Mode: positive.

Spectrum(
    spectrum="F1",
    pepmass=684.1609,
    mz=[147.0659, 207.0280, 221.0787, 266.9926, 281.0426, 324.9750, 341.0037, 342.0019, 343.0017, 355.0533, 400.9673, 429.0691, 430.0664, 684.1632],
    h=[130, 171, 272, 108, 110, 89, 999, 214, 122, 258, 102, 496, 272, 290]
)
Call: Candidate ion formulas, none certain: C36H31NO11P+ (score 0.35, explains 97%). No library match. Retention time: 1.0 min. Energy setting: 15.

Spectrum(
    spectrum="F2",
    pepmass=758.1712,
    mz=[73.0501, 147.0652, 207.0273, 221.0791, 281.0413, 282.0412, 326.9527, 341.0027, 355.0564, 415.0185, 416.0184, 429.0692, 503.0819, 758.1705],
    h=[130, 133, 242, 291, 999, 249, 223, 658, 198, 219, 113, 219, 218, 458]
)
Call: Formula: undetermined. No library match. Retention time: 1.6 min. Energy setting: 15.

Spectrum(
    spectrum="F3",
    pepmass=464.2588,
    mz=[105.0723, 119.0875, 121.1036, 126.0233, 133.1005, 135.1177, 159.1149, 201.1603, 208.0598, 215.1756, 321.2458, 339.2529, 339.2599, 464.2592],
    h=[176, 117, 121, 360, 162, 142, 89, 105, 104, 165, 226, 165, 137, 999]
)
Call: By mass alone: 135.1177 C10H15+. Formula: undetermined. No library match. Retention time: 2.2 min. Energy setting: 15.

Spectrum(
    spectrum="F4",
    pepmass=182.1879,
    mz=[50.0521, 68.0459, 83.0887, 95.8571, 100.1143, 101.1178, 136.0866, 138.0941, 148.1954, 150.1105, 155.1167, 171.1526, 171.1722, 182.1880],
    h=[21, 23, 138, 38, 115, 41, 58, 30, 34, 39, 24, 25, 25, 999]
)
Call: Ion formula probably C12H24N+. A better scan would help confirm this. Retention time: 5.4 min. Energy setting: 15.

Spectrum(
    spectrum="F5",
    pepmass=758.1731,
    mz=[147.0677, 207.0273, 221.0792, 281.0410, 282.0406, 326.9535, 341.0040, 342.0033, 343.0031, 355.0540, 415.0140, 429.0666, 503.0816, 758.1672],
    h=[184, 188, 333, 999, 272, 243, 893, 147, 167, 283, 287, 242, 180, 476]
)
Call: Formula: undetermined. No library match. Retention time: 5.9 min. Energy setting: 15.

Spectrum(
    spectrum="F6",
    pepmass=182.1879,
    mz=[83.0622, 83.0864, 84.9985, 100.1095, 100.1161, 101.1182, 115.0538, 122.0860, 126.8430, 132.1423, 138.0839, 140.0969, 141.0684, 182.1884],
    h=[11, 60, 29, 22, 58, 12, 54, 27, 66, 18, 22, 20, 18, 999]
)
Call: Ion formula probably C12H24N+. A better scan would help confirm this. Retention time: 6.5 min. Energy setting: 15.

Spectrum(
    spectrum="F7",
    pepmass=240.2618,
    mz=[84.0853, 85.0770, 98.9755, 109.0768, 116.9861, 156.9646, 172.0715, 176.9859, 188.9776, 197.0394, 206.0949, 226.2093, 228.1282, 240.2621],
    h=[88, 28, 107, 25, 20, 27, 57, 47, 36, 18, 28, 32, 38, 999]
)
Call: Formula: undetermined. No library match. Retention time: 6.7 min. Energy setting: 15.

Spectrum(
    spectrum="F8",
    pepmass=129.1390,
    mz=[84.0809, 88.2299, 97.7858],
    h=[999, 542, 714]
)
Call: Composition C7H17N2+; not identified further. A better scan would help confirm this. Some main peaks are unassigned, so the spectrum may be mixed. Retention time: 6.9 min. Energy setting: 15.

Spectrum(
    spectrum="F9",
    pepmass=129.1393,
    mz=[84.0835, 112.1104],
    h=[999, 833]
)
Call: C7H17N2+; most likely C7H16N2 as [M+H]+. No structure assigned. Some main peaks are unassigned, so the spectrum may be mixed. Retention time: 6.9 min. Energy setting: 15.

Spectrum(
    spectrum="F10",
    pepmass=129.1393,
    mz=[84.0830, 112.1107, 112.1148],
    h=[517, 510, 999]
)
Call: C7H17N2+; most likely C7H16N2 as [M+H]+. No structure assigned. Retention time: 7.0 min. Energy setting: 15.

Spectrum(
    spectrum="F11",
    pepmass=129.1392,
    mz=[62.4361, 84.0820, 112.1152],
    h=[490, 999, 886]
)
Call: C7H17N2+; most likely C7H16N2 as [M+H]+. No structure assigned. Retention time: 7.0 min. Energy setting: 15.

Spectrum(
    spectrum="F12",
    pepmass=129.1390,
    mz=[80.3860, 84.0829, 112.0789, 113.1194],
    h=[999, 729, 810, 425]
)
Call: Composition C7H17N2+; not identified further. A better scan would help confirm this. Some main peaks are unassigned, so the spectrum may be mixed. Retention time: 7.1 min. Energy setting: 15.

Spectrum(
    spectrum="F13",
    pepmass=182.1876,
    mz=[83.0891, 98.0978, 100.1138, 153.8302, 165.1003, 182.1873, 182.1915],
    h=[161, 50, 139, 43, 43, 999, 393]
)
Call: Composition C12H24N+; not identified further. A better scan would help confirm this. Retention time: 7.1 min. Energy setting: 15.

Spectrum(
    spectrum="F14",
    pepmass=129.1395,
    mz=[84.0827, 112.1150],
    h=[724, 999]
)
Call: Composition C7H17N2+; not identified further. A better scan would help confirm this. Retention time: 7.1 min. Energy setting: 15.

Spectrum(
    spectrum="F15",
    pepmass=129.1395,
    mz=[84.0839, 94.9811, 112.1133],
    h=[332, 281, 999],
    label=["", "", "C7H14N+ (loss of NH3)"]
)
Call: Ion formula probably C7H17N2+. Retention time: 7.1 min. Energy setting: 15.
Chance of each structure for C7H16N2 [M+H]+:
(1-ethylpyrrolidin-2-yl)methanamine, CCN1CCCC1CN 15%
1-Methylpyrrolidine-2-ethylamine, CN1CCCC1CCN 5%
not listed 80%

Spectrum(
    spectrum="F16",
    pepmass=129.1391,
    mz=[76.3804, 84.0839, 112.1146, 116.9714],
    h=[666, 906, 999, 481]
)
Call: Ion formula probably C7H17N2+. Some main peaks are unassigned, so the spectrum may be mixed. Retention time: 7.1 min. Energy setting: 15.

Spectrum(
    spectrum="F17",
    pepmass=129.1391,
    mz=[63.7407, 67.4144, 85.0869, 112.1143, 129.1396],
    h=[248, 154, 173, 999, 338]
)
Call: C7H17N2+; most likely C7H16N2 as [M+H]+. No structure assigned. Retention time: 7.2 min. Energy setting: 15.

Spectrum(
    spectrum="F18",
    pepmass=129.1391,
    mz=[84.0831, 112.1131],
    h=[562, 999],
    label=["", "C7H14N+ (loss of NH3)"]
)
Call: C7H17N2+; most likely C7H16N2 as [M+H]+. No structure assigned. Retention time: 7.2 min. Energy setting: 15.

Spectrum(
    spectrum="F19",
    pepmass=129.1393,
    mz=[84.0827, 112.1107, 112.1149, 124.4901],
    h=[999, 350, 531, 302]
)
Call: Composition C7H17N2+; not identified further. A better scan would help confirm this. Some main peaks are unassigned, so the spectrum may be mixed. Retention time: 7.2 min. Energy setting: 15.

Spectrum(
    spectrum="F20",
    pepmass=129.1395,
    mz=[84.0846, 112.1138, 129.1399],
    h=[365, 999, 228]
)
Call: Ion formula probably C7H17N2+. A better scan would help confirm this. Retention time: 7.3 min. Energy setting: 15.

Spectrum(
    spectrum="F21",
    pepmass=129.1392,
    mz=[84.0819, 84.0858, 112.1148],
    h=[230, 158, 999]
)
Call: Composition C7H17N2+; not identified further. A better scan would help confirm this. Retention time: 7.3 min. Energy setting: 15.

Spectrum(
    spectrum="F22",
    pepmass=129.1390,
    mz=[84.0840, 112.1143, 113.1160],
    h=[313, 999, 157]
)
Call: Composition C7H17N2+; not identified further. A better scan would help confirm this. Retention time: 7.3 min. Energy setting: 15.

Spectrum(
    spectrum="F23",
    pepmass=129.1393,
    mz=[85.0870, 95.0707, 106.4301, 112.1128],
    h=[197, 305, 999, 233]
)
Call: Ion formula probably C7H17N2+. Some main peaks are unassigned, so the spectrum may be mixed. Retention time: 7.3 min. Energy setting: 15.

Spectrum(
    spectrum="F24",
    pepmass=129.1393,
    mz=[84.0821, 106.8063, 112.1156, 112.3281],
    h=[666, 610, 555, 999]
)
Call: C7H17N2+; most likely C7H16N2 as [M+H]+. No structure assigned. Some main peaks are unassigned, so the spectrum may be mixed. Retention time: 7.4 min. Energy setting: 15.

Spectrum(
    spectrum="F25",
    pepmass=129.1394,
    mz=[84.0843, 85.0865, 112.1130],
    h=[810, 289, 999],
    label=["", "", "C7H14N+ (loss of NH3)"]
)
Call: C7H17N2+; most likely C7H16N2 as [M+H]+. No structure assigned. A better scan would help confirm this. Retention time: 7.4 min. Energy setting: 15.

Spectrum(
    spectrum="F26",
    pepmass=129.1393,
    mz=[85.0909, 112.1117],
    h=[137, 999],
    label=["", "C7H14N+ (loss of NH3)"]
)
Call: C7H17N2+; most likely C7H16N2 as [M+H]+. No structure assigned. Retention time: 7.5 min. Energy setting: 15.
Chance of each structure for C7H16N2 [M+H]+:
2-piperidin-1-ylethanamine, NCCN1CCCCC1 4%
(1-methylpiperidin-4-yl)methanamine, CN1CCC(CN)CC1 4%
(1-ethylpyrrolidin-2-yl)methanamine, CCN1CCCC1CN 4%
not listed 88%

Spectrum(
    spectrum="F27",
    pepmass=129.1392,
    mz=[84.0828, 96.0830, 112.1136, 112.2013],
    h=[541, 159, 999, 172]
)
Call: Composition C7H17N2+; not identified further. A better scan would help confirm this. Retention time: 7.5 min. Energy setting: 15.

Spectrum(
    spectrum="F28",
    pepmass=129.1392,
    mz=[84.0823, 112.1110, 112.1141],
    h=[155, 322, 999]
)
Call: Composition C7H17N2+; not identified further. A better scan would help confirm this. Retention time: 7.5 min. Energy setting: 15.

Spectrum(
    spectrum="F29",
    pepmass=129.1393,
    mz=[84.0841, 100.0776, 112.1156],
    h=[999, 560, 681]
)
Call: Composition C7H17N2+; not identified further. A better scan would help confirm this. Some main peaks are unassigned, so the spectrum may be mixed. Retention time: 7.6 min. Energy setting: 15.

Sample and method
Mass spectrometer: Waters SYNAPT G2-S
